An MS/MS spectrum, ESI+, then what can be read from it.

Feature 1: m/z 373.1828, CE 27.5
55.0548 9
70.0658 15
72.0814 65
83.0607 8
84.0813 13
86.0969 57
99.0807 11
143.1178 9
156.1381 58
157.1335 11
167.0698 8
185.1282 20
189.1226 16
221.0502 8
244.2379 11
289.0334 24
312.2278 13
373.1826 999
By mass alone: 157.1335 C8H17N2O+, 156.1381 C9H18NO+, 143.1178 C7H15N2O+, 99.0807 C6H11O+, 86.0969 C5H12N+, 84.0813 C5H10N+, 83.0607 C4H7N2+, 55.0548 C4H7+. Possible markers: 86.0969 (leucine or isoleucine immonium), 84.0813 (lysine or pipecolate immonium). No formula scored well. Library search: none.

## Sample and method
Study organism: Bombax ceiba
Mass spectrometer: Q Exactive
Dataset: Reference metabolome of Bombax ceiba, several tissues, redundant spectra removed
